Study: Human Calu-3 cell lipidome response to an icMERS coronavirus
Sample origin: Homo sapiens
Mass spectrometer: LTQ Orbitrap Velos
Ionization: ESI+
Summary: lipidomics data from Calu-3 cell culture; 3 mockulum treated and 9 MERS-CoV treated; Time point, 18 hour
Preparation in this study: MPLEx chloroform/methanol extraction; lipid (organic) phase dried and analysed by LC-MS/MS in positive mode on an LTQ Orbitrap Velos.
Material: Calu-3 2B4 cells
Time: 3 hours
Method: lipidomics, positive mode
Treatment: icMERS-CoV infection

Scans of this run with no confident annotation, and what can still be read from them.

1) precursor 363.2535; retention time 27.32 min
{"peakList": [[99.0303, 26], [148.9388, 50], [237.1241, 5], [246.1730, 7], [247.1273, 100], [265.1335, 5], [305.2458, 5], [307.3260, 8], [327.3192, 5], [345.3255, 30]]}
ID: The ion is C22H35O4+. This scan alone may not settle the call. Some main peaks are unassigned, so the spectrum may be mixed.

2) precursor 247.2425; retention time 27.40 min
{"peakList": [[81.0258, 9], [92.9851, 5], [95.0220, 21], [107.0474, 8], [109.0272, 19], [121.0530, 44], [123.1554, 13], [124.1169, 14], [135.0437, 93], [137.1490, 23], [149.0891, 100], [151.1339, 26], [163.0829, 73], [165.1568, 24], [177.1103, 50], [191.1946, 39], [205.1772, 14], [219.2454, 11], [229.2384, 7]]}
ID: The ion is C18H31+. This scan alone may not settle the call. Some main peaks are unassigned, so the spectrum may be mixed.

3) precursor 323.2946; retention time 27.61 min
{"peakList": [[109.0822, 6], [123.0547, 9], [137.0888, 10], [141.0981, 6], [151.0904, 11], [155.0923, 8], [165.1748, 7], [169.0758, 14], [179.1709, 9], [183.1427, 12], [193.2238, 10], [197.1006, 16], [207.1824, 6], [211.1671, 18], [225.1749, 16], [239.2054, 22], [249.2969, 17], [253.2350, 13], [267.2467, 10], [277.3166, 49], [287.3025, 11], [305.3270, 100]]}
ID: The ion is C21H39O2+. This scan alone may not settle the call. Some main peaks are unassigned, so the spectrum may be mixed.

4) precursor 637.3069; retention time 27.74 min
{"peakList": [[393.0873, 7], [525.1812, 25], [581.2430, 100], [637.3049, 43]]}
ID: Ranked ion formulas (unconfirmed): C29H49O15+, score 0.89. Top candidate: [M+H]+ of C29H48O15. Assuming C29H49O15+: fragments: 581.2430 C25H41O15+, 525.1812 C21H33O15+, 393.0873 C11H21O15+. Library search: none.

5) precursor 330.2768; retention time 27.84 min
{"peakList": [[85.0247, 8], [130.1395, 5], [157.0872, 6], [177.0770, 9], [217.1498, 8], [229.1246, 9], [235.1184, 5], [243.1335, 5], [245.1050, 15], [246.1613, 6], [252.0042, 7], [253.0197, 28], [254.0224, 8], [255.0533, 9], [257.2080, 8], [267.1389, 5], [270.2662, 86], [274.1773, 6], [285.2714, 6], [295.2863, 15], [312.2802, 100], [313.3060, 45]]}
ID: The ion is C20H37NNaO+. Another ion of the same compound would help confirm this.

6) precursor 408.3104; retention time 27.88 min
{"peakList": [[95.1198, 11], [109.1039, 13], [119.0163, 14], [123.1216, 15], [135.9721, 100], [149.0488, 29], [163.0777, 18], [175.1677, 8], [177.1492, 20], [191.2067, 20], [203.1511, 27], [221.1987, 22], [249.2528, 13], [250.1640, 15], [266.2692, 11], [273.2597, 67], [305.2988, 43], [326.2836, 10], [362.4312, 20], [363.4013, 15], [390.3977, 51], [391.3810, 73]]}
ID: Tentative composition C24H42NO4+. This scan alone may not settle the call. Some main peaks are unassigned, so the spectrum may be mixed.

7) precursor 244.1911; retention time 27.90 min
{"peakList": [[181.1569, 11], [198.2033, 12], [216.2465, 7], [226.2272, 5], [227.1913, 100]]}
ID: The ion is C13H26NO3+. This scan alone may not settle the call. Some main peaks are unassigned, so the spectrum may be mixed.

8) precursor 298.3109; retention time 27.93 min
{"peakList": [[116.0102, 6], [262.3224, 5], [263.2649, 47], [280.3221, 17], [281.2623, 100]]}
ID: Tentative composition C19H40NO+.
